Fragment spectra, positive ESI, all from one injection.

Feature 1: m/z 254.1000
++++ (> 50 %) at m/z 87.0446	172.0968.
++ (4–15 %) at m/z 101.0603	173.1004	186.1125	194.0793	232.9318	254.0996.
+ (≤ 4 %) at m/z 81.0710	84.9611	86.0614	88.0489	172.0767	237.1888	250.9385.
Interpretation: [M+Na]+ of C10H17NO5; best candidate, uncertain: 2-[acetyl(2-acetyloxyethyl)amino]ethyl acetate, CC(=O)OCCN(CCOC(C)=O)C(C)=O. Likely class: Carboxylic acids and derivatives. (p = 0.64). Retention time: 4.4 min.
Chance of each structure for C10H17NO5 [M+Na]+: 2-[acetyl(2-acetyloxyethyl)amino]ethyl acetate, CC(=O)OCCN(CCOC(C)=O)C(C)=O (0.64) | not listed (0.36)
Fragment ions: 87.0446 = C4H7O2+ | 101.0603 = C5H9O2+ | 172.0968 = C8H14NO3+ loss of C2H3NaO2 | 186.1125 = C9H16NO3+ loss of CHNaO2 | 194.0793 = C8H13NNaO3+ loss of C2H4O2 | 254.0996 = precursor

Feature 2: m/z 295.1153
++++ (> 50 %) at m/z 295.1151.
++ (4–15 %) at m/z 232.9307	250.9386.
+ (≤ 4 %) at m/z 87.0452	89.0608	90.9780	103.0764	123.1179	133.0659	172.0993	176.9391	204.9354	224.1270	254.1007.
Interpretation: Tentative composition C13H20NaO6+. Another ion of the same compound would help confirm this. Retention time: 4.4 min.

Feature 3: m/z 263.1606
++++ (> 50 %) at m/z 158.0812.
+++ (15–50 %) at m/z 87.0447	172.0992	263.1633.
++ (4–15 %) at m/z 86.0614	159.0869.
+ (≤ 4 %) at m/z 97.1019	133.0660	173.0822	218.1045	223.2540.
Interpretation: Tentative composition C11H23N2O5+. This scan alone may not settle the call. (p = 0.77). Retention time: 4.4 min.
Fragment ions: 87.0447 = C4H7O2+ | 158.0812 = C7H12NO3+ | 172.0992 = C11H12N2+• | 263.1633 = precursor

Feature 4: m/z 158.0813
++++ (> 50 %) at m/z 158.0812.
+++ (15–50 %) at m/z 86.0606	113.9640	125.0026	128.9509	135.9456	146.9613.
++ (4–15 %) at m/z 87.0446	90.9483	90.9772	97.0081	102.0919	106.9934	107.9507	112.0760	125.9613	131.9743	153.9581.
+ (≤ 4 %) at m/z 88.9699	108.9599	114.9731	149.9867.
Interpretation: The ion is C7H12NO3+. Another ion of the same compound would help confirm this. Retention time: 4.4 min.

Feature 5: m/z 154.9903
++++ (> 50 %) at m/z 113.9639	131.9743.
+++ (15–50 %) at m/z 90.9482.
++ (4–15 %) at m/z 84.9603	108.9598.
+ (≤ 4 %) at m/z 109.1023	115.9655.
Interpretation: Reads as inorganic or metal-containing ion. (p = 0.80). Retention time: 4.4 min.

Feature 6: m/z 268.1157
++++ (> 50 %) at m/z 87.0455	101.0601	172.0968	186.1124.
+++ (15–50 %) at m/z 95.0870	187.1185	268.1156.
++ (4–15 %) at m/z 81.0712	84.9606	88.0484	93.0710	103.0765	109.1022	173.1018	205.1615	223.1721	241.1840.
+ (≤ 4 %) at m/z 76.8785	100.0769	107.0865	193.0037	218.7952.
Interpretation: Likely formula C11H19NO5 ([M+Na]+, ion C11H19NNaO5+). Likely class: Carboxylic acids and derivatives. Another ion of the same compound would help confirm this. (p = 0.85). Retention time: 4.5 min.
Fragment ions: 93.0710 = C7H9+ | 101.0601 = C5H9O2+ | 103.0765 = C5H11O2+ | 109.1022 = C8H13+ | 172.0968 = C8H14NO3+ loss of C3H5NaO2 | 186.1124 = C9H16NO3+ loss of C2H3NaO2 | 268.1156 = precursor

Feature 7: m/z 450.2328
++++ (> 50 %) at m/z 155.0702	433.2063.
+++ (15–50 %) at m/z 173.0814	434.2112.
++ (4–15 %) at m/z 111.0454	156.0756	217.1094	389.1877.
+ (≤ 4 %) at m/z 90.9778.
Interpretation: Likely 1,4,7,14,17,20-hexaoxacyclohexacosane-8,13,21,26-tetrone, O=C1CCCCC(=O)OCCOCCOC(=O)CCCCC(=O)OCCOCCO1 (C20H32O10, [M+NH4]+). Retention time: 4.5 min.

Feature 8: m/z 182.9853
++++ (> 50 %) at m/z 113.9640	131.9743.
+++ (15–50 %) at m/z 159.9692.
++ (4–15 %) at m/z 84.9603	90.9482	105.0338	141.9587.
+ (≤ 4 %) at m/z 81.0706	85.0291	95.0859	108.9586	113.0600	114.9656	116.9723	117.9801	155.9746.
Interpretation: Reads as inorganic or metal-containing ion. (p = 0.80). Retention time: 4.5 min.

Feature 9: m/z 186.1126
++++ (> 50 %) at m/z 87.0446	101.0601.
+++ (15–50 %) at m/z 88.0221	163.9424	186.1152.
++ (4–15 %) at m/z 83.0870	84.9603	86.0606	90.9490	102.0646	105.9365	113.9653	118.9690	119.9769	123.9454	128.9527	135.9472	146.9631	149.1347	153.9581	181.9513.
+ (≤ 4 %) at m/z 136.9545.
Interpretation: Tentative composition C9H16NO3+. (p = 0.78). Retention time: 4.5 min.
Fragment ions: 86.0606 = C4H8NO+ | 87.0446 = C4H7O2+ loss of C5H9NO | 101.0601 = C5H9O2+ loss of C4H7NO | 186.1152 = precursor

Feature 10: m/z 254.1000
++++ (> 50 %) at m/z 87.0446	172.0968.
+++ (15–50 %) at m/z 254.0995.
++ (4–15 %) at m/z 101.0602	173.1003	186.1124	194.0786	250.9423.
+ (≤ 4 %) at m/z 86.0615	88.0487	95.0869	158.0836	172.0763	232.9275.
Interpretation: [M+Na]+ of C10H17NO5; best candidate, uncertain: 2-[acetyl(2-acetyloxyethyl)amino]ethyl acetate, CC(=O)OCCN(CCOC(C)=O)C(C)=O. Likely class: Carboxylic acids and derivatives. (p = 0.64). Retention time: 4.5 min.
Chance of each structure for C10H17NO5 [M+Na]+: 2-[acetyl(2-acetyloxyethyl)amino]ethyl acetate, CC(=O)OCCN(CCOC(C)=O)C(C)=O (0.64) | not listed (0.36)
Fragment ions: 87.0446 = C4H7O2+ | 101.0602 = C5H9O2+ | 172.0968 = C8H14NO3+ loss of C2H3NaO2 | 186.1124 = C9H16NO3+ loss of CHNaO2 | 194.0786 = C8H13NNaO3+ loss of C2H4O2 | 254.0995 = precursor

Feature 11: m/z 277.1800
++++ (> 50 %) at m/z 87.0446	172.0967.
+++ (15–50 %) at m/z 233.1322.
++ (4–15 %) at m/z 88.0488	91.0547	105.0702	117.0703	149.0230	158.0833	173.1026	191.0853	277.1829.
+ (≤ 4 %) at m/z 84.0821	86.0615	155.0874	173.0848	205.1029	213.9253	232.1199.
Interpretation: Tentative composition C17H25O3+. This scan alone may not settle the call. Some main peaks are unassigned, so the spectrum may be mixed. Retention time: 4.5 min.

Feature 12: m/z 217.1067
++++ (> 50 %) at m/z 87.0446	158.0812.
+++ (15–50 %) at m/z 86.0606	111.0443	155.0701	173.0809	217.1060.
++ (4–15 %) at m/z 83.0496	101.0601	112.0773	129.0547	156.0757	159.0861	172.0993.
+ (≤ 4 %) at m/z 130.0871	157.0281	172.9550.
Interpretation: Tentative composition C9H14N4NaO+. This spectrum alone may not be enough to confirm it. (p = 0.62). Retention time: 4.5 min.
Chance of each structure for C9H14N4O [M+Na]+: Azimexon, CC(C)(N1CC1C#N)N1CC1C(N)=O (0.42) | not listed (0.58)
Fragment ions: 83.0496 = C5H7O+ | 86.0606 = C4H8NO+ | 158.0812 = C8H11N2Na+• | 173.0809 = C7H10N4Na+ loss of C2H4O | 217.1060 = precursor

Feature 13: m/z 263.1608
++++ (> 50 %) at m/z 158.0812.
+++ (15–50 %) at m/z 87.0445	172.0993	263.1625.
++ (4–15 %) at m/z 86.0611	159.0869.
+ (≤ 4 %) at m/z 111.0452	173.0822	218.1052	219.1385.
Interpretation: Tentative composition C11H23N2O5+. (p = 0.80). Retention time: 4.5 min.
Chance of each structure: NCCOCCOCCNC(=O)CCCC(=O)O as [M+H]+ (0.06) | 2-(butanoylamino)-5-ethoxy-5-oxopentanoic acid, CCCC(=O)NC(CCC(=O)OCC)C(=O)O as [M+NH4]+ (0.06) | not listed (0.88)
Fragment ions: 86.0611 = C4H8NO+ | 87.0445 = C4H7O2+ | 158.0812 = C7H12NO3+ | 172.0993 = C11H12N2+• | 263.1625 = precursor

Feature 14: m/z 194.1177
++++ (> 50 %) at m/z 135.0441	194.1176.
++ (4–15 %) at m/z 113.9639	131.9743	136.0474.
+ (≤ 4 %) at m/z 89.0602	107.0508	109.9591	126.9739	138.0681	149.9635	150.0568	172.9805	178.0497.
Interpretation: Tentative composition C11H16NO2+. (p = 0.79). Retention time: 4.5 min.
Fragment ions: 135.0441 = C8H7O2+ loss of C3H9N | 194.1176 = precursor

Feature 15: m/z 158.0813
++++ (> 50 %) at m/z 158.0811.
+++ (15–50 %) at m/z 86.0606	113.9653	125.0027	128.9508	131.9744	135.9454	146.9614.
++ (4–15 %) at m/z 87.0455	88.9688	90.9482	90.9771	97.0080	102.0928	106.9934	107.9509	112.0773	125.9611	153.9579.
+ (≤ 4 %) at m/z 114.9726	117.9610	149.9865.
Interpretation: Reads as inorganic or metal-containing ion. This scan alone may not settle the call. (p = 0.78). Retention time: 4.5 min.

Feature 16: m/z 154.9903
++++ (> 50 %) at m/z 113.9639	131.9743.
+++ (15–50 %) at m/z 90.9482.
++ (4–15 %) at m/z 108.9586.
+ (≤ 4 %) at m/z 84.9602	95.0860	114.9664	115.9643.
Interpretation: Reads as inorganic or metal-containing ion. (p = 0.80). Retention time: 4.5 min.

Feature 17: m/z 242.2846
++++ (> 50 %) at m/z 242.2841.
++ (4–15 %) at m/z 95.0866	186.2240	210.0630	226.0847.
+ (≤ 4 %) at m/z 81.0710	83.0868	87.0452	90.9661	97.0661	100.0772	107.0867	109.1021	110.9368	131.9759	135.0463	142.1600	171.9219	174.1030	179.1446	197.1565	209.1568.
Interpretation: The ion is C16H36N+. This scan alone may not settle the call. Retention time: 4.5 min.

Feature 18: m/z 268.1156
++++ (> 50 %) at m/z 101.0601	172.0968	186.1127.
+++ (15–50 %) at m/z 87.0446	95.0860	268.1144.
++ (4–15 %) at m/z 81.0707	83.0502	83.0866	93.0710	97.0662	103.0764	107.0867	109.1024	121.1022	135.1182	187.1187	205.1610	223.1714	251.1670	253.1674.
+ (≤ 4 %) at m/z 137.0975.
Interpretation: Tentative composition C11H19NNaO5+. Another ion of the same compound would help confirm this. (p = 0.78). Retention time: 4.6 min.
Fragment ions: 81.0707 = C6H9+ | 83.0502 = C5H7O+ | 83.0866 = C6H11+ | 87.0446 = C4H7O2+ | 93.0710 = C7H9+ | 95.0860 = C7H11+ | 101.0601 = C5H9O2+ | 103.0764 = C5H11O2+ | 107.0867 = C8H11+ | 109.1024 = C8H13+ | 121.1022 = C9H13+ | 135.1182 = C10H15+ | 172.0968 = C8H14NO3+ loss of C3H5NaO2 | 186.1127 = C9H16NO3+ loss of C2H3NaO2 | 268.1144 = precursor

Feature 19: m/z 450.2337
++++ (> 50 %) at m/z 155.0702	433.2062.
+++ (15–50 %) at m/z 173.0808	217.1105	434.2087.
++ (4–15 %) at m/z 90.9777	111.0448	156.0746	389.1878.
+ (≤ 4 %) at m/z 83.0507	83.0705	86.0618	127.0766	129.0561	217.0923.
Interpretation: [M+NH4]+ of C20H32O10; best candidate, uncertain: 1,4,7,14,17,20-hexaoxacyclohexacosane-8,13,21,26-tetrone, O=C1CCCCC(=O)OCCOCCOC(=O)CCCCC(=O)OCCOCCO1. Likely class: Carboxylic acids and derivatives. This scan alone may not settle the call. (p = 0.68). Retention time: 4.6 min.
Chance of each structure for C20H32O10 [M+NH4]+: 1,4,7,14,17,20-hexaoxacyclohexacosane-8,13,21,26-tetrone, O=C1CCCCC(=O)OCCOCCOC(=O)CCCCC(=O)OCCOCCO1 (0.68) | not listed (0.32)
Fragment ions: 111.0448 = C6H7O2+ | 155.0702 = C8H11O3+ | 173.0808 = C8H13O4+ | 217.1105 = C13H15NO2+•

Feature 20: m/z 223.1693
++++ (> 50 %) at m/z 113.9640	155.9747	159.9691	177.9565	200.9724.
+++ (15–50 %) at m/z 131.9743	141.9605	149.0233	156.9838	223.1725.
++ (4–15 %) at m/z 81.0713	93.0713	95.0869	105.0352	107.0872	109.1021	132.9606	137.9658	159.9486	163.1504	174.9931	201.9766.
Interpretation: Tentative composition C14H23O2+. This scan alone may not settle the call. Some main peaks are unassigned, so the spectrum may be mixed. Retention time: 4.6 min.

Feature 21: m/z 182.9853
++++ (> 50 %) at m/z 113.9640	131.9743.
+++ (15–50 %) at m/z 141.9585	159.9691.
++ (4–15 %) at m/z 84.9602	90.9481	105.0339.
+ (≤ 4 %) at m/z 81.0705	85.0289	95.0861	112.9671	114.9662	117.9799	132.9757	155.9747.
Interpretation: Reads as inorganic or metal-containing ion. (p = 0.80). Retention time: 4.6 min.

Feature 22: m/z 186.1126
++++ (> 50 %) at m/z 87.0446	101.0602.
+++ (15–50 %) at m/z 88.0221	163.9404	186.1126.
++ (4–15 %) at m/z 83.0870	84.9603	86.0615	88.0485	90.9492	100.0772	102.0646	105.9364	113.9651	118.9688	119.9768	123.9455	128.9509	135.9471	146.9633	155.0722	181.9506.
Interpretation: Tentative composition C9H16NO3+. (p = 0.78). Retention time: 4.6 min.
Fragment ions: 87.0446 = C4H7O2+ loss of C5H9NO | 101.0602 = C5H9O2+ loss of C4H7NO | 186.1126 = precursor

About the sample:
Organism: Zea mays
Acquired on: Q-Exactive
Sample metadata: method: Q-Exactive LC-MS/MS
Data set: 3D-Maize I
Keywords: Maize, Metabolomics, LC-MS/MS
